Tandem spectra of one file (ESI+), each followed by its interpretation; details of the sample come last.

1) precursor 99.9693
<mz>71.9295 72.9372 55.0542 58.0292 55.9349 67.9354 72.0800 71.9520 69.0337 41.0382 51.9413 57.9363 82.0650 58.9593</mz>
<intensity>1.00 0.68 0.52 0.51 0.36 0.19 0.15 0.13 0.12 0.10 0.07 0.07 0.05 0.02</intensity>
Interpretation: Not annotated.

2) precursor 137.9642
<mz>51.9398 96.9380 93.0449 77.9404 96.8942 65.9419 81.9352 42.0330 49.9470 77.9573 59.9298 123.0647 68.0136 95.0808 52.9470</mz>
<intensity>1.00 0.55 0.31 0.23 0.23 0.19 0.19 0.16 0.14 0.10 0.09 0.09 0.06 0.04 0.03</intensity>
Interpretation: Reads as inorganic or metal-containing ion.

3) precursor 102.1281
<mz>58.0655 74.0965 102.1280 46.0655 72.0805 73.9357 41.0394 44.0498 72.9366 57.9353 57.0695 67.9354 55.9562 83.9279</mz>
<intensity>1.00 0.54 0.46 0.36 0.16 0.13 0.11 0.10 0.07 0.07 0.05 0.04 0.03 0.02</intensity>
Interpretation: [M+H]+ of C6H15N, probably Triethylamine, CCN(CC)CC. Likely class: Organonitrogen compounds.
Ranked candidates for C6H15N [M+H]+: Triethylamine, CCN(CC)CC 0.80 | something else 0.20
Peaks: 102.1280 precursor | 74.0965 C4H12N+ (C2H4 lost) | 72.0805 C4H10N+ (C2H6 lost) | 58.0655 C3H8N+ (C3H8 lost) | 57.0695 C4H9+ (C2H7N lost) | 46.0655 C2H8N+ (C4H8 lost) | 44.0498 C2H6N+ (C4H10 lost) | 41.0394 C3H5+ (C3H11N lost)

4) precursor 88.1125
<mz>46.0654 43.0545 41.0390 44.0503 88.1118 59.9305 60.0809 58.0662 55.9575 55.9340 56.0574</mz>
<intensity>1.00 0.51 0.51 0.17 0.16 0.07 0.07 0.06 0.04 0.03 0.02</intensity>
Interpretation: Ion C5H14N+, likely [M+H]+ of C5H13N; structure open. Likely class: Organonitrogen compounds.
Ranked candidates for C5H13N [M+H]+: N-ethylpropan-1-amine, CCCNCC 0.16 | N,N-dimethylpropan-1-amine, CCCN(C)C 0.08 | N-ethylpropan-2-amine, CCNC(C)C 0.04 | methanidyl-methyl-propan-2-ylazanium, [CH2-][NH+](C)C(C)C 0.03 | something else 0.69
Peaks: 88.1118 precursor | 60.0809 C3H10N+ (C2H4 lost) | 46.0654 C2H8N+ (C3H6 lost) | 44.0503 C2H6N+ (C3H8 lost) | 43.0545 C3H7+ (C2H7N lost) | 41.0390 C3H5+ (C2H9N lost)

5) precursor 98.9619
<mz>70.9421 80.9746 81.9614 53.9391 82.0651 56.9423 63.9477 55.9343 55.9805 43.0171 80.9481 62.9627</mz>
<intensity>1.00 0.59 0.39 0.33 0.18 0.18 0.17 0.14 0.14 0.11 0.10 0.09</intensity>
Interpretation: Reads as inorganic or metal-containing ion.

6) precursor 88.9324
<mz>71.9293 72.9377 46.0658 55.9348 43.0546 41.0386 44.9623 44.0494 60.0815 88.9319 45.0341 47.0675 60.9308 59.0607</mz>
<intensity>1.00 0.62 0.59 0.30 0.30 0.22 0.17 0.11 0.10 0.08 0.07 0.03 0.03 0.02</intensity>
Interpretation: Probably not a sample metabolite as such: iron adduct ion, FeHO2+.

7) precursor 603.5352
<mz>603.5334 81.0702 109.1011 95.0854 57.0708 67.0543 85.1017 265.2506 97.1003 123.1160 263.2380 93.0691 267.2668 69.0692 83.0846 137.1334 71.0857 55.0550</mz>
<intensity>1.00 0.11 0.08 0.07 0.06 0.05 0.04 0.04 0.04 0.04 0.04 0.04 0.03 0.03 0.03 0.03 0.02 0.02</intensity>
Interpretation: Ion C39H71O4+, likely [M+H-H2O]+ of C39H72O5; structure open.
Peaks: 603.5334 precursor | 123.1160 C9H15+ | 109.1011 C8H13+ | 97.1003 C7H13+ | 95.0854 C7H11+ | 93.0691 C7H9+ | 85.1017 C6H13+ | 83.0846 C6H11+ | 81.0702 C6H9+ | 71.0857 C5H11+ | 69.0692 C5H9+ | 67.0543 C5H7+ | 57.0708 C4H9+ | 55.0550 C4H7+

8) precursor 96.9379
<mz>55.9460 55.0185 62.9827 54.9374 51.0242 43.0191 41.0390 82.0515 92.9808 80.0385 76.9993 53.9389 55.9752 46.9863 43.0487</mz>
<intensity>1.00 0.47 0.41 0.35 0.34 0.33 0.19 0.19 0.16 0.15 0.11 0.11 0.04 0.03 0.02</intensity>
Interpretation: Reads as inorganic or metal-containing ion. A better scan would help confirm this.

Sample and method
Source: Homo sapiens
Mass spectrometer: 6545 Q-TOF LC/MS
Dose: 10 uL injection
Project: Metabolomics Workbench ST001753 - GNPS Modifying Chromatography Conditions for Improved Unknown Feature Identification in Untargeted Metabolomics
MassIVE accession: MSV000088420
